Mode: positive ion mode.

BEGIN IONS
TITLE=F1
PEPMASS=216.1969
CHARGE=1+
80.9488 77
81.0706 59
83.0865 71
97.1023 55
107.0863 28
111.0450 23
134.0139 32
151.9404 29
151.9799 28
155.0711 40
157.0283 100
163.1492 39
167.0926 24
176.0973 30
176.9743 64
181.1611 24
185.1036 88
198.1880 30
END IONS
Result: Ion formula C12H26NO2+; adduct and structure open. Much of the strong signal is not assigned to this ion. RT 4.4 min.

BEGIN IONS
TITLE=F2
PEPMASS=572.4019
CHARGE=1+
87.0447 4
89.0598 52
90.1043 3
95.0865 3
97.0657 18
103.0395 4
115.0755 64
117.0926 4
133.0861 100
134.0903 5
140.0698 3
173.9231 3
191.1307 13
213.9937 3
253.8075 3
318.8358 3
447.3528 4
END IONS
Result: Ion formula C40H50N3+; adduct and structure open. Another ion of the same compound would help confirm this. Much of the strong signal is not assigned to this ion. RT 3.8 min.

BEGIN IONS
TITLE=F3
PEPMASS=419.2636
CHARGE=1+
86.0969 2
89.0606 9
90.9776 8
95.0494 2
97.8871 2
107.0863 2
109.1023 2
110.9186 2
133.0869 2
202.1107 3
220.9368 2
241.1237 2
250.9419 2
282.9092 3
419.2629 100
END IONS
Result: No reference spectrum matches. Formula: undetermined. Fragments with one fitting formula: 107.0863 C8H11+, 95.0494 C6H7O+, 86.0969 C5H12N+. RT 3.1 min.

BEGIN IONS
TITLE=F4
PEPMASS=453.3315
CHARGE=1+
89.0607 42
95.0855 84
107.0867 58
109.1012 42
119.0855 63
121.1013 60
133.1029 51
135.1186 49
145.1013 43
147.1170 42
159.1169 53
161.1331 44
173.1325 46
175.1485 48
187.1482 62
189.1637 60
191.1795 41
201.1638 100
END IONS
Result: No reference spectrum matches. Formula: undetermined. Fragments with one fitting formula: 173.1325 C13H17+, 161.1331 C12H17+, 159.1169 C12H15+, 147.1170 C11H15+, 145.1013 C11H13+, 121.1013 C9H13+, 119.0855 C9H11+, 109.1012 C8H13+, 95.0855 C7H11+. RT 5.0 min.

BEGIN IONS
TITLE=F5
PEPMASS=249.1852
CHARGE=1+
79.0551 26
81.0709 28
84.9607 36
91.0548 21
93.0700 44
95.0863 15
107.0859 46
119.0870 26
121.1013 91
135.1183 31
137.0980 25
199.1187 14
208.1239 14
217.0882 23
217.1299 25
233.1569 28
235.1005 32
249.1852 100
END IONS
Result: Ion formula C16H25O2+; adduct and structure open. RT 3.8 min.

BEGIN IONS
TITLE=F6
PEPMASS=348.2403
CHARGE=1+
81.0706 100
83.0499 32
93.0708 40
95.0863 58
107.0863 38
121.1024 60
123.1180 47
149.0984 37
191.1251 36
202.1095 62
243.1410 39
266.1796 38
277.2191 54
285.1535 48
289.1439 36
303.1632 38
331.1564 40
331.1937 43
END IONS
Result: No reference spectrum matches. Formula: undetermined. Fragments with one fitting formula: 107.0863 C8H11+, 95.0863 C7H11+, 83.0499 C5H7O+, 81.0706 C6H9+. RT 3.1 min.

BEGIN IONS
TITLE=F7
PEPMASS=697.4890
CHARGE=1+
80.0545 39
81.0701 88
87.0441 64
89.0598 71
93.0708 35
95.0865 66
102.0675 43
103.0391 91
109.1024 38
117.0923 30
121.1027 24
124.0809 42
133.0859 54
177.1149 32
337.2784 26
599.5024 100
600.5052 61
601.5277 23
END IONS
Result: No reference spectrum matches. Formula: undetermined. Fragments with one fitting formula: 133.0859 C6H13O3+, 103.0391 C4H7O3+, 89.0598 C4H9O2+, 87.0441 C4H7O2+, 81.0701 C6H9+. RT 5.0 min.

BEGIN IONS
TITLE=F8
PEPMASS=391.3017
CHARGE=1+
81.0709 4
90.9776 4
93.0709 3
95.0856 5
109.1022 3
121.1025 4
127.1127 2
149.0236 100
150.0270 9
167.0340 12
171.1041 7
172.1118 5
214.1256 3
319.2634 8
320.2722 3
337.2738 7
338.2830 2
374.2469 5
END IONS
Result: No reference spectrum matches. Formula: undetermined. Fragments with one fitting formula: 172.1118 C12H14N+, 95.0856 C7H11+. RT 4.1 min.

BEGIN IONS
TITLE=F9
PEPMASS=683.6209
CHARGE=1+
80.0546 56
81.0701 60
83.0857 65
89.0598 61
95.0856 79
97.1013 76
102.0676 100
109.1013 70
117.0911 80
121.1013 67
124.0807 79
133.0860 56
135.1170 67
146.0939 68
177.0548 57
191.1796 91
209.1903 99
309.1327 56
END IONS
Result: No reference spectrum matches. Formula: undetermined. Fragments with one fitting formula: 135.1170 C10H15+, 133.0860 C6H13O3+, 121.1013 C9H13+, 117.0911 C6H13O2+, 109.1013 C8H13+, 97.1013 C7H13+, 95.0856 C7H11+, 89.0598 C4H9O2+, 83.0857 C6H11+, 81.0701 C6H9+. RT 6.3 min.

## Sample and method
Organism or sample type: Zea mays
Instrument: Q-Exactive
Preparation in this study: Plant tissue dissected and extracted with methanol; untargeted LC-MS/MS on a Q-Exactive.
Treatment: untreated control
Extract: methanol
Material: corn plant tissue
Study: Corn-Bacillus Interaction V
